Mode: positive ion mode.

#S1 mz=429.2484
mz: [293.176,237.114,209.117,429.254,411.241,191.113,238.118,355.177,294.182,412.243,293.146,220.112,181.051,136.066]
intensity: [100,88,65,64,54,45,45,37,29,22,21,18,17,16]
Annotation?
Ion C22H37O8+, likely [M+H]+ of C22H36O8; structure open. This scan alone may not settle the call. Estimated probability 0.86. It comes off at 171 s.
Annotated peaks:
m/z 429.254 precursor
m/z 411.241 C22H35O7+ (H2O lost)
m/z 355.177 C18H27O7+ (C4H10O lost)
m/z 293.176 C17H25O4+ (C5H12O4 lost)
m/z 237.114 C13H17O4+ (C9H20O4 lost)
m/z 209.117 C12H17O3+
m/z 181.051 C9H9O4+

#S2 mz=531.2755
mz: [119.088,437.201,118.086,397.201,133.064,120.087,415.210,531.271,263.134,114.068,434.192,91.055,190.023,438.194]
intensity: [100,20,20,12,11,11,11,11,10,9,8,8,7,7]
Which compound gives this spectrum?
Small ions: 118.086 C5H12NO2+. It comes off at 203 s.

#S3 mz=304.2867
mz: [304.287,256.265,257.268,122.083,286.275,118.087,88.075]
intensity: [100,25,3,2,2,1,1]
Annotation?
Tentatively N,N-bis(2-hydroxyethyl)tridecan-1-amine oxide, CCCCCCCCCCCCC[N+]([O-])(CCO)CCO or a related isomer (C17H37NO3, [M+H]+). Class: Organonitrogen compounds. Estimated probability 0.52. It comes off at 191 s.
Annotated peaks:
m/z 304.287 precursor
m/z 286.275 C17H36NO2+ (H2O lost)
m/z 256.265 C16H34NO+ (CH4O2 lost)
m/z 122.083 C4H12NO3+ (C13H26 lost)
Ranked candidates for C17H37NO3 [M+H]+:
N,N-bis(2-hydroxyethyl)tridecan-1-amine oxide, CCCCCCCCCCCCC[N+]([O-])(CCO)CCO: 0.40
something else: 0.60

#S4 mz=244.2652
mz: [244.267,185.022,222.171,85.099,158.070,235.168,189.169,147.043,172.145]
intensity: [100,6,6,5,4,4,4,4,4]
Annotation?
Ion formula probably C15H34NO+. This scan alone may not settle the call. It comes off at 183 s.

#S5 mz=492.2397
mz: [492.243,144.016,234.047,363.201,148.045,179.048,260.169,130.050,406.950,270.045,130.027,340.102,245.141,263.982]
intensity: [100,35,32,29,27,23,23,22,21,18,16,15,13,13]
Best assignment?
Ion C21H38N3O8S+, likely [M+H]+ of C21H37N3O8S; structure open. Class: Carboxylic acids and derivatives. This scan alone may not settle the call. Estimated probability 0.88. It comes off at 160 s.
Annotated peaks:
m/z 492.243 precursor
m/z 363.201 C17H31O8+ (C4H7N3S lost)
m/z 270.045 C11H12NO5S+
m/z 263.982 C7H6NO8S+
m/z 260.169 C13H26NO2S+
m/z 245.141 C12H21O5+
m/z 148.045 C5H10NO2S+
m/z 144.016 CH6NO7+
m/z 130.050 C5H8NO3+

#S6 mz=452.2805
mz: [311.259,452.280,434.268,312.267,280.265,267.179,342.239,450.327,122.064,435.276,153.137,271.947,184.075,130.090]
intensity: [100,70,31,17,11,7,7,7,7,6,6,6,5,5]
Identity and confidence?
Ion formula probably C21H43NO7P+. Estimated probability 0.83. It comes off at 212 s.
Annotated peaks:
m/z 452.280 precursor
m/z 434.268 C21H41NO6P+ (H2O lost)
m/z 342.239 C15H37NO5P+ (C6H6O2 lost)
m/z 311.259 C19H35O3+ (C2H8NO4P lost)
m/z 280.265 C18H34NO+ (C3H9O6P lost)

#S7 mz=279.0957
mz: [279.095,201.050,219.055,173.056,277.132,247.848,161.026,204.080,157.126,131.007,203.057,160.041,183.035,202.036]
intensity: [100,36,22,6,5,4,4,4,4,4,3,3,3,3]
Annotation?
Ion formula probably C18H16OP+. It comes off at 176 s.

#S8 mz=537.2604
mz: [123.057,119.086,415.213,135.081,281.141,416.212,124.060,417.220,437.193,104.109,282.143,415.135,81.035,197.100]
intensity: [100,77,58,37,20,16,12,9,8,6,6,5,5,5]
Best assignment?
Small ions: 104.109 C5H14NO+, 81.035 C5H5O+. Candidate ion formulas, none certain: C30H37N2O7+ 0.08. It comes off at 203 s.

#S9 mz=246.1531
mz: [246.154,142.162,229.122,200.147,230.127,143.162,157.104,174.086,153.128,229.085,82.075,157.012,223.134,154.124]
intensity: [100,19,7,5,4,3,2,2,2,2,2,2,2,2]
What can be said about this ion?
Ion formula probably C12H24NO2S+. This scan alone may not settle the call. It comes off at 162 s.

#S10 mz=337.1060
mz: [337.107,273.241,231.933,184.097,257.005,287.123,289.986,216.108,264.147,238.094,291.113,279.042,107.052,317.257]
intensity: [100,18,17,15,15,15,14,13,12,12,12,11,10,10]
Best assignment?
Composition C18H18NaO5+; not identified further. This ion alone may not settle the call. Much of the strong signal is not assigned to this ion. It comes off at 162 s.

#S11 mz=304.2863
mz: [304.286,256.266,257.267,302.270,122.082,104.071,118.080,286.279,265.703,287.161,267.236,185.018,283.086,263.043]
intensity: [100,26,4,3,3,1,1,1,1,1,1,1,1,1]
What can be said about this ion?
Ion formula probably C17H38NO3+. Estimated probability 0.71. It comes off at 192 s.
Annotated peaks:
m/z 304.286 precursor
m/z 256.266 C16H34NO+ (CH4O2 lost)
m/z 122.082 C4H12NO3+ (C13H26 lost)
m/z 104.071 C4H10NO2+

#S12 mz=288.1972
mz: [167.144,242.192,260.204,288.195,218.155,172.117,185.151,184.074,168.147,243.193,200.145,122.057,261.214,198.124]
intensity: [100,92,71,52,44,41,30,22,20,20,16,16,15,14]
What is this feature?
Ion formula probably C18H26NO2+. Estimated probability 0.79. It comes off at 215 s.
Annotated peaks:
m/z 288.195 precursor
m/z 260.204 C17H26NO+ (CO lost)
m/z 242.192 C17H24N+ (CH2O2 lost)
m/z 218.155 C14H20NO+ (C4H6O lost)
m/z 200.145 C14H18N+ (C4H8O2 lost)
m/z 167.144 C11H19O+ (C7H7NO lost)

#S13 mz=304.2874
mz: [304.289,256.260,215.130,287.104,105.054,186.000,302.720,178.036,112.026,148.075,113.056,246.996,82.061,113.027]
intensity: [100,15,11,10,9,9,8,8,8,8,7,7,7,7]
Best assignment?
Ion formula probably C17H38NO3+. This scan alone may not settle the call. It comes off at 183 s.

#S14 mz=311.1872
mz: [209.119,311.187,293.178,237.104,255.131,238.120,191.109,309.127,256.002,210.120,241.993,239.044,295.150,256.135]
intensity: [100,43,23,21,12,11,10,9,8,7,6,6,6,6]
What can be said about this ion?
Precursor loses H2O to 293.178. Candidate ion formulas, none certain: C16H28N2O2P+ 0.26. It comes off at 187 s.

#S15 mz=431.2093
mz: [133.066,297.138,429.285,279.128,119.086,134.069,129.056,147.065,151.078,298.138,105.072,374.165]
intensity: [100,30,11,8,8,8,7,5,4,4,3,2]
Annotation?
Ion C24H31O7+, likely [M+H]+ of C24H30O7; structure open. Class: Benzene and substituted derivatives. Estimated probability 0.88. It comes off at 195 s.
Annotated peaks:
m/z 297.138 C15H21O6+ (C9H10O lost)
m/z 147.065 C6H11O4+
m/z 133.066 C9H9O+
m/z 129.056 C6H9O3+
m/z 119.086 C9H11+

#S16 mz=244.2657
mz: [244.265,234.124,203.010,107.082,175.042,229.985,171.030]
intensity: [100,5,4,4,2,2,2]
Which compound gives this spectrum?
Ion formula probably C15H34NO+. This scan alone may not settle the call. It comes off at 183 s.

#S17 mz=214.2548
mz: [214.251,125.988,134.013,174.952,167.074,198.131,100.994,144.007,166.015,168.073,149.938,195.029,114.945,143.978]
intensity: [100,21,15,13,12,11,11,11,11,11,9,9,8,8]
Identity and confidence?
Ion formula probably C14H32N+. This scan alone may not settle the call. It comes off at 207 s.

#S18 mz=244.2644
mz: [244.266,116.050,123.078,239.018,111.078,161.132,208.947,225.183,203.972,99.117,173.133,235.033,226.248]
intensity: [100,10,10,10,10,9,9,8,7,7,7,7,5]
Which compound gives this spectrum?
Ion formula probably C15H34NO+. This scan alone may not settle the call. It comes off at 180 s.

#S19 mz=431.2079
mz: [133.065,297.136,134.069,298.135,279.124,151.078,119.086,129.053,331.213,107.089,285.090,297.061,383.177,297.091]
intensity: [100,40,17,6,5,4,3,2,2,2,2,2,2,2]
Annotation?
Ion C24H31O7+, likely [M+H]+ of C24H30O7; structure open. Class: Benzene and substituted derivatives. Estimated probability 0.88. It comes off at 188 s.
Annotated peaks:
m/z 297.136 C15H21O6+ (C9H10O lost)
m/z 279.124 C15H19O5+ (C9H12O2 lost)
m/z 133.065 C9H9O+

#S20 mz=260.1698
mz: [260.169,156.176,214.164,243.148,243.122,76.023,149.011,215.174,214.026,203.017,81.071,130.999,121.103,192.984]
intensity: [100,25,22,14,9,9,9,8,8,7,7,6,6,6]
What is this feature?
Ion formula probably C13H26NO2S+. This scan alone may not settle the call. It comes off at 173 s.

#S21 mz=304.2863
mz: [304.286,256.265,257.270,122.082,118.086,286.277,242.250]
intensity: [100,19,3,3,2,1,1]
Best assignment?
Tentatively N,N-bis(2-hydroxyethyl)tridecan-1-amine oxide, CCCCCCCCCCCCC[N+]([O-])(CCO)CCO or a related isomer (C17H37NO3, [M+H]+). Estimated probability 0.52. It comes off at 190 s.
Annotated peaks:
m/z 304.286 precursor
m/z 286.277 C17H36NO2+ (H2O lost)
m/z 256.265 C16H34NO+ (CH4O2 lost)
m/z 242.250 C15H32NO+ (C2H6O2 lost)
m/z 122.082 C4H12NO3+ (C13H26 lost)
m/z 118.086 C5H12NO2+ (C12H26O lost)
Ranked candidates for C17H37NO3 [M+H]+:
N,N-bis(2-hydroxyethyl)tridecan-1-amine oxide, CCCCCCCCCCCCC[N+]([O-])(CCO)CCO: 0.40
something else: 0.60

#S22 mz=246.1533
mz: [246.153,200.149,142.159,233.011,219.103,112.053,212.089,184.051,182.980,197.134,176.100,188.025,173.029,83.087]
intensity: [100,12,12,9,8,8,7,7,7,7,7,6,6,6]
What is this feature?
Ion formula probably C12H24NO2S+. This scan alone may not settle the call. It comes off at 163 s.

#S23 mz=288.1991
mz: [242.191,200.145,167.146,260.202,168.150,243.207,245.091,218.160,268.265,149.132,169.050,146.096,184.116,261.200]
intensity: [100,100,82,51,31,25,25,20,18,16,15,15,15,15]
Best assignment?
Ion formula probably C18H26NO2+. This scan alone may not settle the call. Estimated probability 0.83. It comes off at 214 s.
Annotated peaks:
m/z 260.202 C17H26NO+ (CO lost)
m/z 242.191 C17H24N+ (CH2O2 lost)
m/z 200.145 C14H18N+ (C4H8O2 lost)
m/z 149.132 C11H17+ (C7H9NO2 lost)
m/z 146.096 C10H12N+ (C8H14O2 lost)

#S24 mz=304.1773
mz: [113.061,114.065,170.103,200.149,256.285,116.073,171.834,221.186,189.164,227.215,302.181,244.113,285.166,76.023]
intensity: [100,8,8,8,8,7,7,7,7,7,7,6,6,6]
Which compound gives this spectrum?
Composition C14H26NO6+; not identified further. This scan alone may not settle the call. Estimated probability 0.92. It comes off at 181 s.
Annotated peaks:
m/z 116.073 C5H10NO2+ (C9H16O4 lost)
m/z 113.061 C6H9O2+ (C8H17NO4 lost)

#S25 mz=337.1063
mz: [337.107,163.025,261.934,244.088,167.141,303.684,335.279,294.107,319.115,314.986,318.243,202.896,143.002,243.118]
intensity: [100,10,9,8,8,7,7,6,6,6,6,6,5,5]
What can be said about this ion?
Composition C18H18NaO5+; not identified further. This ion alone may not settle the call. It comes off at 196 s.

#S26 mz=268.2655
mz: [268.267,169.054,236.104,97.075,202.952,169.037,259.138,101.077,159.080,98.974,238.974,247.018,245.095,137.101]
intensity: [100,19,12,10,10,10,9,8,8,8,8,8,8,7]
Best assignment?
Composition C17H34NO+; not identified further. This ion alone may not settle the call. It comes off at 196 s.

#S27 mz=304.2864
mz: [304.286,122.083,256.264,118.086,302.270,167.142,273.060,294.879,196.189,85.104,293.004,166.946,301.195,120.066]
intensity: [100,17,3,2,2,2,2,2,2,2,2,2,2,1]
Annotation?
Ion formula probably C17H38NO3+. Estimated probability 0.57. It comes off at 185 s.
Annotated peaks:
m/z 304.286 precursor
m/z 256.264 C16H34NO+ (CH4O2 lost)
m/z 122.083 C4H12NO3+ (C13H26 lost)
m/z 120.066 C4H10NO3+ (C13H28 lost)
m/z 118.086 C5H12NO2+ (C12H26O lost)

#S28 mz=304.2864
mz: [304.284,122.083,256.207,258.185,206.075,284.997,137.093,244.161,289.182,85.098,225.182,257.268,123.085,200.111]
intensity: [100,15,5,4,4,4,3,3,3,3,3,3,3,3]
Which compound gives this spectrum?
Ion formula probably C17H38NO3+. This scan alone may not settle the call. It comes off at 187 s.

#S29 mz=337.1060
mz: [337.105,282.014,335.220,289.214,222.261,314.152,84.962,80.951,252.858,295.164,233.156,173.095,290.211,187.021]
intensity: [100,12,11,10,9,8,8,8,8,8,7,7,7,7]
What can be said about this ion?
Composition C18H18NaO5+; not identified further. This ion alone may not settle the call. It comes off at 164 s.

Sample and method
Organism: Mus musculus
Instrument: Bruker impact HD (Q-TOF)
Preparation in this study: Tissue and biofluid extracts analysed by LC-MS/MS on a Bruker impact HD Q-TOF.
Material: fetal brain
Treatment: poly(I:C) (maternal immune stimulation)
Time: embryonic day 17.5
Title: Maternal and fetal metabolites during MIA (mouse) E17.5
